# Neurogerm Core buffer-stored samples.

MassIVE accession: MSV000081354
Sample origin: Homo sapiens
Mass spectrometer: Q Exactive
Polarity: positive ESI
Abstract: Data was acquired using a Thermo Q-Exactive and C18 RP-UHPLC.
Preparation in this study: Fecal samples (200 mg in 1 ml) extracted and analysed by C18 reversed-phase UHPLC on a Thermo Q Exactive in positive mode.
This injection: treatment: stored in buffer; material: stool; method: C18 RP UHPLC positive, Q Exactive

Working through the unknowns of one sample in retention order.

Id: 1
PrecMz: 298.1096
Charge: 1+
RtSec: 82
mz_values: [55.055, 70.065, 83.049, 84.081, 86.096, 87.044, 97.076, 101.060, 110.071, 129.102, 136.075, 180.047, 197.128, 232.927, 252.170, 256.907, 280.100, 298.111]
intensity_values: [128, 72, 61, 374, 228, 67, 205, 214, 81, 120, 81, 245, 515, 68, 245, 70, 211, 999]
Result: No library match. No confident formula. Mass differences fit H2O to 280.100. Low-mass fragments fit 101.060 C5H9O2+, 97.076 C5H9N2+, 87.044 C4H7O2+, 86.096 C5H12N+, 84.081 C5H10N+, 83.049 C5H7O+, 70.065 C4H8N+, 55.055 C4H7+. Often a marker: 86.096 (leucine or isoleucine immonium), 84.081 (lysine or pipecolate immonium); isomers are possible.

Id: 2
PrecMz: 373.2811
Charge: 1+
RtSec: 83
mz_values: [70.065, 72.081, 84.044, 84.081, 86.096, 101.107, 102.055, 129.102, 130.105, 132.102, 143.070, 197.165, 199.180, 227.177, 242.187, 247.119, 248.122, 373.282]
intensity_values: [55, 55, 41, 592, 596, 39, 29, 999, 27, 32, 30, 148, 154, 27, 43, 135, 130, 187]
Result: Tentatively Lys-Ile-Leu, CCC(C)C(NC(=O)C(N)CCCCN)C(=O)NC(CC(C)C)C(=O)O or a related isomer (C18H36N4O4, [M+H]+).
Annotated peaks: m/z 70.065 C4H8N+; m/z 72.081 C4H10N+; m/z 84.044 C4H6NO+; m/z 84.081 C5H10N+; m/z 86.096 C5H12N+; m/z 129.102 C6H13N2O+; m/z 197.165 C11H21N2O+ (loss of C7H16N2O3); m/z 199.180 C11H23N2O+ (loss of C7H14N2O3); m/z 242.187 C12H24N3O2+ (loss of C6H13NO2); m/z 373.282 C18H37N4O4+ (precursor)

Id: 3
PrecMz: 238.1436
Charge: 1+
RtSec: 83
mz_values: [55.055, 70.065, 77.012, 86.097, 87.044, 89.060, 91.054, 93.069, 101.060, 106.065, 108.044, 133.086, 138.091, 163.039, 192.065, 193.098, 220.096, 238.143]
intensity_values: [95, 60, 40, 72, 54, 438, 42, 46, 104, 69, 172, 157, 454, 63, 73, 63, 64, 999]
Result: Best ion formula, uncertain: C13H20NO3+.
Annotated peaks: m/z 55.055 C4H7+ (loss of C9H13NO3); m/z 70.065 C4H8N+ (loss of C9H12O3); m/z 86.097 C5H12N+ (loss of C8H8O3); m/z 87.044 C4H7O2+ (loss of C9H13NO); m/z 91.054 C7H7+ (loss of C6H13NO3); m/z 93.069 C7H9+ (loss of C6H11NO3); m/z 101.060 C5H9O2+ (loss of C8H11NO); m/z 106.065 C7H8N+ (loss of C6H12O3); m/z 108.044 C6H6NO+ (loss of C7H14O2); m/z 138.091 C8H12NO+ (loss of C5H8O2); m/z 238.143 C13H20NO3+ (precursor)

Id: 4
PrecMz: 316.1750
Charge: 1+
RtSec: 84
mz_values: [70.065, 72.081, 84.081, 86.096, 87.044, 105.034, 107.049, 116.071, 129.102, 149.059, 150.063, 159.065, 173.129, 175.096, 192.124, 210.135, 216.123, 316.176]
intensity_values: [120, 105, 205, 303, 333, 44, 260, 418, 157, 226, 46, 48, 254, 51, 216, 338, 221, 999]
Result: Best ion formula, uncertain: C15H26NO6+. A better scan would help confirm this.
Annotated peaks: m/z 70.065 C4H8N+; m/z 72.081 C4H10N+; m/z 84.081 C5H10N+; m/z 86.096 C5H12N+; m/z 87.044 C4H7O2+; m/z 105.034 C7H5O+; m/z 107.049 C7H7O+; m/z 116.071 C5H10NO2+; m/z 149.059 C9H9O2+ (loss of C6H17NO4); m/z 159.065 C7H11O4+ (loss of C8H15NO2); m/z 175.096 C8H15O4+ (loss of C7H11NO2); m/z 192.124 C8H18NO4+ (loss of C7H8O2); m/z 216.123 C10H18NO4+ (loss of C5H8O2); m/z 316.176 C15H26NO6+ (precursor)

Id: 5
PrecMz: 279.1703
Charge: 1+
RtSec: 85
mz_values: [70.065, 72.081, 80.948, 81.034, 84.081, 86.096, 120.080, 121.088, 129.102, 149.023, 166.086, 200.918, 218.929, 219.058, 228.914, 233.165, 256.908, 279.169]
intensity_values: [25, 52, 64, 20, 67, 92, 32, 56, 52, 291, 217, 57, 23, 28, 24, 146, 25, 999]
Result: Best ion formula, uncertain: C15H23N2O3+.
Annotated peaks: m/z 70.065 C4H8N+; m/z 72.081 C4H10N+; m/z 81.034 C5H5O+ (loss of C10H18N2O2); m/z 84.081 C5H10N+ (loss of C10H13NO3); m/z 86.096 C5H12N+ (loss of C10H11NO3); m/z 120.080 C8H10N+ (loss of C7H13NO3); m/z 121.088 C8H11N+•; m/z 129.102 C6H13N2O+ (loss of C9H10O2); m/z 149.023 C8H5O3+ (loss of C7H18N2); m/z 166.086 C9H12NO2+ (loss of C6H11NO); m/z 233.165 C14H21N2O+ (loss of CH2O2); m/z 279.169 C15H23N2O3+ (precursor)

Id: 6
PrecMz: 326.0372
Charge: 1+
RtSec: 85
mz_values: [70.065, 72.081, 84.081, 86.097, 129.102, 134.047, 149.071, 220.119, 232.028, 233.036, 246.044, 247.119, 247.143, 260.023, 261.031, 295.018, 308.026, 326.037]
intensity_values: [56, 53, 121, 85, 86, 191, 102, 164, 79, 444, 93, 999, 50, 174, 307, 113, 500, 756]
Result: Ion formula C11H12N5O3S2+; adduct and structure open. A better scan would help confirm this.
Annotated peaks: m/z 70.065 C4H8N+; m/z 134.047 C7H6N2O+•; m/z 149.071 C8H9N2O+ (loss of C3H3N3O2S2); m/z 232.028 C9H6N5OS+ (loss of C2H6O2S); m/z 233.036 C9H7N5OS+•; m/z 246.044 C10H8N5OS+ (loss of CH4O2S); m/z 260.023 C10H6N5O2S+ (loss of CH6OS); m/z 261.031 C10H7N5O2S+•; m/z 295.018 C10H9N5O2S2+•; m/z 308.026 C11H10N5O2S2+ (loss of H2O); m/z 326.037 C11H12N5O3S2+ (precursor)

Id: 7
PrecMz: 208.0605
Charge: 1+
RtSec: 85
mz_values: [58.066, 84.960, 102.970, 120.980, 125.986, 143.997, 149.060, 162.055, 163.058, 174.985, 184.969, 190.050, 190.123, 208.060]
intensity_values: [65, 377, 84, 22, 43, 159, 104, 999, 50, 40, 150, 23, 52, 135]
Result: Likely calcium adduct ion: CaC4H14N3O4+.

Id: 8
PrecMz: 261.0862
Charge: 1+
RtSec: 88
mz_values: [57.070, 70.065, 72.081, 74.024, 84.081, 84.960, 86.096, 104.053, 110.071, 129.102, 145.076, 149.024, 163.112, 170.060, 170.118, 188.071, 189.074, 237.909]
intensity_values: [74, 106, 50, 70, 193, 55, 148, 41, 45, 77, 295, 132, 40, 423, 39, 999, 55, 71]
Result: Tentatively O=C(O)C1Cc2c([nH]c3ccccc23)C(C(=O)O)N1 (C13H12N2O4, [M+H]+).
Chance of each structure for C13H12N2O4 [M+H]+: O=C(O)C1Cc2c([nH]c3ccccc23)C(C(=O)O)N1, p=0.69; not listed, p=0.31
Annotated peaks: m/z 70.065 C4H8N+ (loss of C9H5NO4); m/z 74.024 C2H4NO2+ (loss of C11H9NO2); m/z 145.076 C9H9N2+ (loss of C4H4O4); m/z 149.024 C8H5O3+ (loss of C5H8N2O); m/z 170.060 C11H8NO+ (loss of C2H5NO3); m/z 188.071 C11H10NO2+ (loss of C2H3NO2)

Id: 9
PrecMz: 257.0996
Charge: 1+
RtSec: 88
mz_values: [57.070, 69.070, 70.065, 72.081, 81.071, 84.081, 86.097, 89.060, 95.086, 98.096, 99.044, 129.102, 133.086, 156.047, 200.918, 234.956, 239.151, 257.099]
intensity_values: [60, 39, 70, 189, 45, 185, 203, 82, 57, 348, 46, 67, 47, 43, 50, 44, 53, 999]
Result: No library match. No confident formula. Low-mass fragments fit 98.096 C6H12N+, 95.086 C7H11+, 89.060 C4H9O2+, 86.097 C5H12N+, 84.081 C5H10N+, 81.071 C6H9+, 72.081 C4H10N+, 70.065 C4H8N+, 69.070 C5H9+, 57.070 C4H9+. Often a marker: 89.060 (polyethylene glycol unit), 86.097 (leucine or isoleucine immonium), 84.081 (lysine or pipecolate immonium); isomers are possible.

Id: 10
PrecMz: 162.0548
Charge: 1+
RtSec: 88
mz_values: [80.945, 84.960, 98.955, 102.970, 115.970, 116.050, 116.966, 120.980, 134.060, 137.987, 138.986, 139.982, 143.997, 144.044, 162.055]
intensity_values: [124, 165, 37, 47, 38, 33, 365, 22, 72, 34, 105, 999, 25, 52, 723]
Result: Likely magnesium adduct ion: MgC3H12N3OS+.

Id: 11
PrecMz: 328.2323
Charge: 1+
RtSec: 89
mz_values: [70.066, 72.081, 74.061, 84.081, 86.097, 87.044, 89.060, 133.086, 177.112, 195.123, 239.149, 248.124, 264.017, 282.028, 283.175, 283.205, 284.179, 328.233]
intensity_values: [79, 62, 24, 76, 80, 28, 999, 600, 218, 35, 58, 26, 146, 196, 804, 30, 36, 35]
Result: Tentatively CCOCCOCCOCCOCCOCCOCCO (C14H30O7, [M+NH4]+).
Chance of each structure for C14H30O7 [M+NH4]+: CCOCCOCCOCCOCCOCCOCCO, p=0.60; not listed, p=0.40
Annotated peaks: m/z 89.060 C4H9O2+; m/z 133.086 C6H13O3+ (loss of C8H21NO4); m/z 177.112 C8H17O4+ (loss of C6H17NO3); m/z 239.149 C10H23O6+ (loss of C4H11NO); m/z 283.175 C12H27O7+ (loss of C2H7N); m/z 328.233 C14H34NO7+ (precursor)

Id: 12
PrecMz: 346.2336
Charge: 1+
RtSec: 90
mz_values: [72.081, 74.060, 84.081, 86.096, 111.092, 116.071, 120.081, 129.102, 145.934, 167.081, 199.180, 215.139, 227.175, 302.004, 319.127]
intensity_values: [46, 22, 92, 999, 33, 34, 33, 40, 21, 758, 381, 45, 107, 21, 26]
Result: Likely formula C16H31N3O5 ([M+H]+, ion C16H32N3O5+). Likely class: Polypeptides. A better scan would help confirm this.
Annotated peaks: m/z 72.081 C4H10N+; m/z 84.081 C5H10N+; m/z 86.096 C5H12N+; m/z 167.081 C8H11N2O2+ (loss of C8H21NO3); m/z 199.180 C11H23N2O+ (loss of C5H9NO4); m/z 215.139 C10H19N2O3+ (loss of C6H13NO2); m/z 227.175 C12H23N2O2+ (loss of C4H9NO3)

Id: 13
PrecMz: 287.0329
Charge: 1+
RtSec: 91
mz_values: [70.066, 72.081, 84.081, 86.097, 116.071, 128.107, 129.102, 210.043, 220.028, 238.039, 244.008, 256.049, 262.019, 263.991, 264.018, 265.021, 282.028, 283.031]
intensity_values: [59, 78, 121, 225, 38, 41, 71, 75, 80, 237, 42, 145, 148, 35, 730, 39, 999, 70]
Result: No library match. No confident formula. Low-mass fragments fit 86.097 C5H12N+, 84.081 C5H10N+, 72.081 C4H10N+, 70.066 C4H8N+. Often a marker: 86.097 (leucine or isoleucine immonium); isomers are possible.

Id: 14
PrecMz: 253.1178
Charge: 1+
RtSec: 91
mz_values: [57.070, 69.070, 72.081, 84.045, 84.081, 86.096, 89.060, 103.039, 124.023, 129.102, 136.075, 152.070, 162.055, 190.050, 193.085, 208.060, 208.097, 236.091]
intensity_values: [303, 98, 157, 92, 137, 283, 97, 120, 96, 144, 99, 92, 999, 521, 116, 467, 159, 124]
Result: Best ion formula, uncertain: C12H17N2O4+. A better scan would help confirm this.
Annotated peaks: m/z 57.070 C4H9+ (loss of C8H8N2O4); m/z 69.070 C5H9+ (loss of C7H8N2O4); m/z 72.081 C4H10N+ (loss of C8H7NO4); m/z 84.045 C4H6NO+ (loss of C8H11NO3); m/z 84.081 C5H10N+ (loss of C7H7NO4); m/z 86.096 C5H12N+ (loss of C7H5NO4); m/z 89.060 C4H9O2+ (loss of C8H8N2O2); m/z 103.039 C4H7O3+ (loss of C8H10N2O); m/z 129.102 C6H13N2O+ (loss of C6H4O3); m/z 136.075 C8H10NO+ (loss of C4H7NO3); m/z 152.070 C8H10NO2+ (loss of C4H7NO2); m/z 162.055 C9H8NO2+ (loss of C3H9NO2); m/z 190.050 C10H8NO3+ (loss of C2H9NO); m/z 193.085 C11H13O3+ (loss of CH4N2O); m/z 208.060 C10H10NO4+ (loss of C2H7N); m/z 208.097 C11H14NO3+ (loss of CH3NO); m/z 236.091 C12H14NO4+ (loss of NH3)

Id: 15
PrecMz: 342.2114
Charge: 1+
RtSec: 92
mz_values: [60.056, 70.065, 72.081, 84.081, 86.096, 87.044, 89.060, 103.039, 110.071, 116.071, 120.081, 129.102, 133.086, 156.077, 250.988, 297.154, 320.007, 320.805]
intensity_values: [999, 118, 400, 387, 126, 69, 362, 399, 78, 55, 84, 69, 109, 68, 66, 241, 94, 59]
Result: Best ion formula, uncertain: C14H32NO8+. A better scan would help confirm this.
Annotated peaks: m/z 87.044 C4H7O2+; m/z 89.060 C4H9O2+; m/z 103.039 C4H7O3+; m/z 133.086 C6H13O3+; m/z 297.154 C12H25O8+ (loss of C2H7N)

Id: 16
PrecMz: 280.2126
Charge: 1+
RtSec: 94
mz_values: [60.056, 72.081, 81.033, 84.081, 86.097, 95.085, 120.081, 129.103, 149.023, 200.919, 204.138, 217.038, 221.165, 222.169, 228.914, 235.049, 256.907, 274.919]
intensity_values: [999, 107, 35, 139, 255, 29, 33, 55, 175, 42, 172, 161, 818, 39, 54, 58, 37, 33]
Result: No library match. Candidate ion formulas, none certain: C14H26N5O+ (67% of fragment height). Low-mass fragments fit 129.103 C6H13N2O+, 86.097 C5H12N+, 72.081 C4H10N+. Often a marker: 86.097 (leucine or isoleucine immonium); isomers are possible.

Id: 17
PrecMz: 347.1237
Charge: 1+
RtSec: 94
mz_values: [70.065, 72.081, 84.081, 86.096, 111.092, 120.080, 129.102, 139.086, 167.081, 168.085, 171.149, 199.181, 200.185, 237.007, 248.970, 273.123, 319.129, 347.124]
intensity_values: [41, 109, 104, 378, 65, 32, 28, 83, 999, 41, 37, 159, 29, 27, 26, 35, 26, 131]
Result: Best ion formula, uncertain: C17H19N2O6+. The call may need more than this one scan.
Annotated peaks: m/z 70.065 C4H8N+; m/z 72.081 C4H10N+; m/z 84.081 C5H10N+; m/z 86.096 C5H12N+; m/z 111.092 C6H11N2+; m/z 139.086 C7H11N2O+; m/z 167.081 C8H11N2O2+ (loss of C9H8O4); m/z 347.124 C17H19N2O6+ (precursor)

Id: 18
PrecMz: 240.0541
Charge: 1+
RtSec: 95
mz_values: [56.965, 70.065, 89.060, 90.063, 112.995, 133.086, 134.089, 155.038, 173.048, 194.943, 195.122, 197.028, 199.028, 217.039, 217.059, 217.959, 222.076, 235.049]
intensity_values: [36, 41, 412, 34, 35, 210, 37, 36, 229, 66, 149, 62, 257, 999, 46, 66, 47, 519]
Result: Reads as metal adduct ion.

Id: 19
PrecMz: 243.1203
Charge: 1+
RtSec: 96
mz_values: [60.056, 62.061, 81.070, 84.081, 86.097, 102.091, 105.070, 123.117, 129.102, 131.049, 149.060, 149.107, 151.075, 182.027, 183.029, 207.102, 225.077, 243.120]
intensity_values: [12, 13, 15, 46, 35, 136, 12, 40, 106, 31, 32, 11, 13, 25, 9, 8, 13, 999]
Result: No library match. No confident formula. Low-mass fragments fit 149.107 C9H13N2+, 105.070 C8H9+, 102.091 C5H12NO+, 86.097 C5H12N+, 84.081 C5H10N+, 81.070 C6H9+, 62.061 C2H8NO+. Often a marker: 86.097 (leucine or isoleucine immonium), 84.081 (lysine or pipecolate immonium); isomers are possible.

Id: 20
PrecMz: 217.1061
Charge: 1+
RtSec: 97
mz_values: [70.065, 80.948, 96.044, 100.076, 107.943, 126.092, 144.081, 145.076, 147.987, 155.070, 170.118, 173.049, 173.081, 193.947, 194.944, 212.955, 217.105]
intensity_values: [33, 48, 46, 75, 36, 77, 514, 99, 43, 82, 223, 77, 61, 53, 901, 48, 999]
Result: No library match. No confident formula. Low-mass fragments fit 155.070 C8H11O3+, 145.076 C9H9N2+, 126.092 C7H12NO+.

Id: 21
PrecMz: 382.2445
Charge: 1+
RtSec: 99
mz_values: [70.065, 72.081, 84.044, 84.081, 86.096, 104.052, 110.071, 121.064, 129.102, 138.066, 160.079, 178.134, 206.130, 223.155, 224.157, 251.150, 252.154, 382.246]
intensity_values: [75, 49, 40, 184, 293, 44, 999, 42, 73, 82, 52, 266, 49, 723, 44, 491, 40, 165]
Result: Tentatively CCC(C)C(NC(=O)C(NC(=O)C(N)Cc1cnc[nH]1)C(C)CC)C(=O)O or a related isomer (C18H31N5O4, [M+H]+).
Chance of each structure for C18H31N5O4 [M+H]+: CC(C)CC(NC(=O)C(CC(C)C)NC(=O)C(N)Cc1cnc[nH]1)C(=O)O, p=0.16; CCC(C)C(NC(=O)C(CC(C)C)NC(=O)C(N)Cc1cnc[nH]1)C(=O)O, p=0.08; CCC(C)C(NC(=O)C(NC(=O)C(N)Cc1cnc[nH]1)C(C)CC)C(=O)O, p=0.08; CCC(C)C(NC(=O)C(N)Cc1cnc[nH]1)C(=O)NC(CC(C)C)C(=O)O, p=0.06; not listed, p=0.62
Annotated peaks: m/z 70.065 C4H8N+; m/z 72.081 C4H10N+; m/z 84.044 C4H6NO+; m/z 84.081 C5H10N+; m/z 86.096 C5H12N+; m/z 110.071 C5H8N3+; m/z 121.064 C8H9O+; m/z 129.102 C6H13N2O+; m/z 138.066 C6H8N3O+; m/z 178.134 C10H16N3+; m/z 223.155 C11H19N4O+ (loss of C7H13NO3); m/z 251.150 C12H19N4O2+ (loss of C6H13NO2); m/z 382.246 C18H32N5O4+ (precursor)

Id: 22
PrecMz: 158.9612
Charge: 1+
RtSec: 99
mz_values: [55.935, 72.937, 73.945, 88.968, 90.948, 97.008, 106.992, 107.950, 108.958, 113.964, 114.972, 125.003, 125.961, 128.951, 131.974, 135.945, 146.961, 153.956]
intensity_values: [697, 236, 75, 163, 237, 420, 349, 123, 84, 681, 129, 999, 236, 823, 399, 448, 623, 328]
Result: Reads as inorganic or metal-containing ion.

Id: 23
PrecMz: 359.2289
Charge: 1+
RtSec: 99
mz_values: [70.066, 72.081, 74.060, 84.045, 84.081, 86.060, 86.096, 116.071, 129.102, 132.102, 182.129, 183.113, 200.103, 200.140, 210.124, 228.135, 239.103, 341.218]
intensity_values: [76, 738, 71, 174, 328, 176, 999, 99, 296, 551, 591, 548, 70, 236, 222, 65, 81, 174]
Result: Tentatively Gln-Val-Leu, CC(C)CC(NC(=O)C(NC(=O)C(N)CCC(N)=O)C(C)C)C(=O)O or a related isomer (C16H30N4O5, [M+H]+).
Chance of each structure for C16H30N4O5 [M+H]+: Gln-Val-Leu, CC(C)CC(NC(=O)C(NC(=O)C(N)CCC(N)=O)C(C)C)C(=O)O, p=0.33; Gln-Val-Ile, CCC(C)C(NC(=O)C(NC(=O)C(N)CCC(N)=O)C(C)C)C(=O)O, p=0.12; not listed, p=0.55
Annotated peaks: m/z 70.066 C4H8N+; m/z 72.081 C4H10N+; m/z 74.060 C3H8NO+; m/z 84.045 C4H6NO+; m/z 84.081 C5H10N+; m/z 86.060 C4H8NO+; m/z 86.096 C5H12N+; m/z 116.071 C5H10NO2+; m/z 129.102 C6H13N2O+; m/z 132.102 C6H14NO2+; m/z 182.129 C9H16N3O+ (loss of C7H15NO4); m/z 183.113 C9H15N2O2+ (loss of C7H16N2O3); m/z 200.103 C8H14N3O3+ (loss of C8H17NO2); m/z 200.140 C9H18N3O2+ (loss of C7H13NO3); m/z 210.124 C10H16N3O2+ (loss of C6H15NO3); m/z 228.135 C10H18N3O3+ (loss of C6H13NO2); m/z 341.218 C16H29N4O4+ (loss of H2O)

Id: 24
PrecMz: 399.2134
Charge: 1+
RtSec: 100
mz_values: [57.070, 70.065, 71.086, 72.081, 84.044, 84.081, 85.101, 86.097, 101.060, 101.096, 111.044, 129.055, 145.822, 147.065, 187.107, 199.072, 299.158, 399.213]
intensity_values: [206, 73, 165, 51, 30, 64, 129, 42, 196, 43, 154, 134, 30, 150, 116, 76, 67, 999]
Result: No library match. No confident formula. Low-mass fragments fit 129.055 C6H9O3+, 101.096 C6H13O+, 86.097 C5H12N+, 85.101 C6H13+, 84.081 C5H10N+, 84.044 C4H6NO+, 72.081 C4H10N+, 71.086 C5H11+, 70.065 C4H8N+, 57.070 C4H9+. Often a marker: 86.097 (leucine or isoleucine immonium), 84.081 (lysine or pipecolate immonium), 70.065 (proline immonium); isomers are possible.

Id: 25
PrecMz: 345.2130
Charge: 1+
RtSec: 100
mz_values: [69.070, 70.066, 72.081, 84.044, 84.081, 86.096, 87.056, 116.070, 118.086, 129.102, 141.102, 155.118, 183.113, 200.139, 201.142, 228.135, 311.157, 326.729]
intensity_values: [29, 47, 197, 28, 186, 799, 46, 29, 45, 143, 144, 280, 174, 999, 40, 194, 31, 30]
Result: Tentatively Asn-Ile-Val, CCC(C)C(NC(=O)C(N)CC(N)=O)C(=O)NC(C(=O)O)C(C)C or a related isomer (C15H28N4O5, [M+H]+).
Chance of each structure for C15H28N4O5 [M+H]+: Asn-Ile-Val, CCC(C)C(NC(=O)C(N)CC(N)=O)C(=O)NC(C(=O)O)C(C)C, p=0.29; Asn-Leu-Val, CC(C)CC(NC(=O)C(N)CC(N)=O)C(=O)NC(C(=O)O)C(C)C, p=0.07; not listed, p=0.64
Annotated peaks: m/z 70.066 C4H8N+; m/z 72.081 C4H10N+; m/z 84.081 C5H10N+; m/z 86.096 C5H12N+; m/z 87.056 C3H7N2O+; m/z 118.086 C5H12NO2+; m/z 129.102 C6H13N2O+; m/z 141.102 C7H13N2O+; m/z 155.118 C8H15N2O+ (loss of C7H14N2O4); m/z 183.113 C9H15N2O2+ (loss of C6H14N2O3); m/z 200.139 C9H18N3O2+ (loss of C6H11NO3); m/z 228.135 C10H18N3O3+ (loss of C5H11NO2)
